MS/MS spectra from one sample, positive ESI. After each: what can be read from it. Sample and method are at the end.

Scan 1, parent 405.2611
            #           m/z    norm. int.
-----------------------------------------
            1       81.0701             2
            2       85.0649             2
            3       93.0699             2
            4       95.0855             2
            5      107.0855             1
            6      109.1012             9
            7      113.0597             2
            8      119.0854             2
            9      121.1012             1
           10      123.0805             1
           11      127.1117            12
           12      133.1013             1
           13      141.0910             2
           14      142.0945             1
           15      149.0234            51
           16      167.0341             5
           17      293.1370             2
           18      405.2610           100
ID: By mass alone: 127.1117 C8H15O+, 109.1012 C8H13+. Formula: undetermined. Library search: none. Retention 10.4 min.

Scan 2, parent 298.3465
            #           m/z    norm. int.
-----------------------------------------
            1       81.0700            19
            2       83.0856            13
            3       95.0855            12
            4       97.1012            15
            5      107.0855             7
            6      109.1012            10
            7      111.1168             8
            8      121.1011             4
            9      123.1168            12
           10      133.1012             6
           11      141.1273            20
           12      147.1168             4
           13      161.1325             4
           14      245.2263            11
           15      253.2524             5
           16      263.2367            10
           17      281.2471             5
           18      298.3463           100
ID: By mass alone: 97.1012 C7H13+, 95.0855 C7H11+, 83.0856 C6H11+, 81.0700 C6H9+. Formula: undetermined. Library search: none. Retention 10.5 min.

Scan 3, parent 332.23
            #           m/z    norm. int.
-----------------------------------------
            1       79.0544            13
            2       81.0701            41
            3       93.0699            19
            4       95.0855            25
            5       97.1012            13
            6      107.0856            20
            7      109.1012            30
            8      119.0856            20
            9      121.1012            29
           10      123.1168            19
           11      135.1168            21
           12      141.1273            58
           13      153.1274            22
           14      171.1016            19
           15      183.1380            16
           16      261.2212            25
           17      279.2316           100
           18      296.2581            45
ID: Best ion formula, uncertain: C21H31O3+. The selected precursor is its M+1 isotope peak. Retention 10.5 min.

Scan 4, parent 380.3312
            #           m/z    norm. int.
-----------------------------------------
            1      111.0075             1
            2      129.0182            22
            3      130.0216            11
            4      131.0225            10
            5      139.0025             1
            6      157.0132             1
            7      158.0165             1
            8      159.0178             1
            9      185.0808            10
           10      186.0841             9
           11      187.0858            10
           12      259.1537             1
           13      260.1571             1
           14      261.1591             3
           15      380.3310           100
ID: By mass alone: 157.0132 C6H5O5+, 129.0182 C5H5O4+. Formula: undetermined. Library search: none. Retention 10.5 min.

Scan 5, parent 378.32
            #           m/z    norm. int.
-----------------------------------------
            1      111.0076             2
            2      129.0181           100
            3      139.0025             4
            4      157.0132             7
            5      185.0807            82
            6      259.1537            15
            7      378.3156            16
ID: By mass alone: 157.0132 C6H5O5+, 129.0181 C5H5O4+. Formula: undetermined. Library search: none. Retention 10.5 min.

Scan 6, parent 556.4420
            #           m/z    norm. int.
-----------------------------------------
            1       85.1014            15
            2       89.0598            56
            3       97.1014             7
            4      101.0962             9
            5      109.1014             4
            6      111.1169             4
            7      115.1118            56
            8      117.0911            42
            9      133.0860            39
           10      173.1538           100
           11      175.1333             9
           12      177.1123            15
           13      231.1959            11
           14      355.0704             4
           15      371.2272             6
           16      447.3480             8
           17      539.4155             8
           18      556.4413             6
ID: By mass alone: 173.1538 C10H21O2+, 133.0860 C6H13O3+, 117.0911 C6H13O2+, 115.1118 C7H15O+, 101.0962 C6H13O+, 97.1014 C7H13+, 89.0598 C4H9O2+, 85.1014 C6H13+. Often a marker: 133.0860 (polyethylene glycol unit), 89.0598 (polyethylene glycol unit); isomers are possible. Formula: undetermined. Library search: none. Retention 10.6 min.

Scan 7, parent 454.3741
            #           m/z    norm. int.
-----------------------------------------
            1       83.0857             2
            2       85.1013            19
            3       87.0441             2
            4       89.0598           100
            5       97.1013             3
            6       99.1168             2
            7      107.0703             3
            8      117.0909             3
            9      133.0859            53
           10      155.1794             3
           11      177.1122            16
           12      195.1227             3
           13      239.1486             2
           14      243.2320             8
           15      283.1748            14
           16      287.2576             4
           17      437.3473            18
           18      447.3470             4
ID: By mass alone: 133.0859 C6H13O3+, 89.0598 C4H9O2+, 85.1013 C6H13+. Often a marker: 133.0859 (polyethylene glycol unit), 89.0598 (polyethylene glycol unit); isomers are possible. Formula: undetermined. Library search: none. Retention 10.6 min.

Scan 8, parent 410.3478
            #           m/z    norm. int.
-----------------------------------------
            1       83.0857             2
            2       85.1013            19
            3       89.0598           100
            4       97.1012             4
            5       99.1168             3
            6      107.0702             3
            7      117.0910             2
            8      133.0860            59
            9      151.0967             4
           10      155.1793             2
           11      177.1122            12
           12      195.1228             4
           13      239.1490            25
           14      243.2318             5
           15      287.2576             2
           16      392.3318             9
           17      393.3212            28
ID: By mass alone: 133.0860 C6H13O3+, 89.0598 C4H9O2+, 85.1013 C6H13+. Often a marker: 133.0860 (polyethylene glycol unit), 89.0598 (polyethylene glycol unit); isomers are possible. Formula: undetermined. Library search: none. Retention 10.6 min.

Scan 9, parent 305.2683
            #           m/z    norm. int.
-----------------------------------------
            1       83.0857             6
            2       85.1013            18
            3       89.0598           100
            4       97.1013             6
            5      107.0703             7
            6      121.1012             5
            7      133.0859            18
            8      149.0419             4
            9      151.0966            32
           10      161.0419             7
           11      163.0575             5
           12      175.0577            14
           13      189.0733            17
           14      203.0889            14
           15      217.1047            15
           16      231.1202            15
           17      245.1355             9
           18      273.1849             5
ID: By mass alone: 151.0966 C6H15O4+, 133.0859 C6H13O3+, 107.0703 C4H11O3+, 97.1013 C7H13+, 89.0598 C4H9O2+, 85.1013 C6H13+, 83.0857 C6H11+. Often a marker: 133.0859 (polyethylene glycol unit), 89.0598 (polyethylene glycol unit); isomers are possible. Formula: undetermined. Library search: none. Retention 10.7 min.

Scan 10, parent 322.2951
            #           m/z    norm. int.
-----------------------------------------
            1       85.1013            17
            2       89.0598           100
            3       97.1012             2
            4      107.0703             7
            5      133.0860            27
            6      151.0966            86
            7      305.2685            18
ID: By mass alone: 151.0966 C6H15O4+, 107.0703 C4H11O3+, 89.0598 C4H9O2+, 85.1013 C6H13+. Often a marker: 89.0598 (polyethylene glycol unit); isomers are possible. Formula: undetermined. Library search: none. Retention 10.7 min.

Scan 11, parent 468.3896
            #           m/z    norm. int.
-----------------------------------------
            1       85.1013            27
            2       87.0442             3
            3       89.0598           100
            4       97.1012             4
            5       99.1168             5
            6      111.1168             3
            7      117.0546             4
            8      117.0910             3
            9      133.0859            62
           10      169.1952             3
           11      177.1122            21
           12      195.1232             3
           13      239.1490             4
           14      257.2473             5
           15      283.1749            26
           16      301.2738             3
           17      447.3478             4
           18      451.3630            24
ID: By mass alone: 133.0859 C6H13O3+, 89.0598 C4H9O2+, 85.1013 C6H13+. Often a marker: 133.0859 (polyethylene glycol unit), 89.0598 (polyethylene glycol unit); isomers are possible. Formula: undetermined. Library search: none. Retention 10.7 min.

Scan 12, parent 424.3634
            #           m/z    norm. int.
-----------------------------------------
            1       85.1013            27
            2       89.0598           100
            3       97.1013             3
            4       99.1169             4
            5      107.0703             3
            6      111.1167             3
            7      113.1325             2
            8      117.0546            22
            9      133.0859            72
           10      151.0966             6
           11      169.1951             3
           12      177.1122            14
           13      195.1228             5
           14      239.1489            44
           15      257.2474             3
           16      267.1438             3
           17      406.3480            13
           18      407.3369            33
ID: By mass alone: 151.0966 C6H15O4+, 133.0859 C6H13O3+, 117.0546 C5H9O3+, 89.0598 C4H9O2+, 85.1013 C6H13+. Often a marker: 133.0859 (polyethylene glycol unit), 89.0598 (polyethylene glycol unit); isomers are possible. Formula: undetermined. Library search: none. Retention 10.7 min.

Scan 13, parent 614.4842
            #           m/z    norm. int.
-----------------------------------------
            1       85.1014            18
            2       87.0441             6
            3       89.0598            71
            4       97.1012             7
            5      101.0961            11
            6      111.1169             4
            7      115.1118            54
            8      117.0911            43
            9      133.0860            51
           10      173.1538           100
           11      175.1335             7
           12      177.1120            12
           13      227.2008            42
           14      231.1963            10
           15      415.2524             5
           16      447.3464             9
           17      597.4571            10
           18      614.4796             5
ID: By mass alone: 173.1538 C10H21O2+, 133.0860 C6H13O3+, 117.0911 C6H13O2+, 115.1118 C7H15O+, 101.0961 C6H13O+, 97.1012 C7H13+, 89.0598 C4H9O2+, 87.0441 C4H7O2+, 85.1014 C6H13+. Often a marker: 133.0860 (polyethylene glycol unit), 89.0598 (polyethylene glycol unit); isomers are possible. Formula: undetermined. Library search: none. Retention 10.8 min.

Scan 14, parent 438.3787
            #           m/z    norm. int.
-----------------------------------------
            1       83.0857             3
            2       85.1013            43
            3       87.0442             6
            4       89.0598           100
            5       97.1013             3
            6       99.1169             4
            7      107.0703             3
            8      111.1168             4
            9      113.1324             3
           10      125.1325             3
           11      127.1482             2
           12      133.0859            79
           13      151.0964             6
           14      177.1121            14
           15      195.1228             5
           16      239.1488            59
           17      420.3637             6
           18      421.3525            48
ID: By mass alone: 151.0964 C6H15O4+, 133.0859 C6H13O3+, 89.0598 C4H9O2+, 87.0442 C4H7O2+, 85.1013 C6H13+. Often a marker: 133.0859 (polyethylene glycol unit), 89.0598 (polyethylene glycol unit); isomers are possible. Formula: undetermined. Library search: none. Retention 10.8 min.

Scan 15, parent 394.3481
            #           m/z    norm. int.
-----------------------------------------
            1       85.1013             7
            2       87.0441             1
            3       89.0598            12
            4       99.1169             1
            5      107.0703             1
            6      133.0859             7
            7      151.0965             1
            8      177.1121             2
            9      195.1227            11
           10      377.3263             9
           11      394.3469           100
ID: By mass alone: 151.0965 C6H15O4+, 133.0859 C6H13O3+, 107.0703 C4H11O3+, 89.0598 C4H9O2+, 87.0441 C4H7O2+, 85.1013 C6H13+. Often a marker: 133.0859 (polyethylene glycol unit), 89.0598 (polyethylene glycol unit); isomers are possible. Formula: undetermined. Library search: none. Retention 10.8 min.

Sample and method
Source given for the study: environmental samples
MS platform: Q Exactive
Sample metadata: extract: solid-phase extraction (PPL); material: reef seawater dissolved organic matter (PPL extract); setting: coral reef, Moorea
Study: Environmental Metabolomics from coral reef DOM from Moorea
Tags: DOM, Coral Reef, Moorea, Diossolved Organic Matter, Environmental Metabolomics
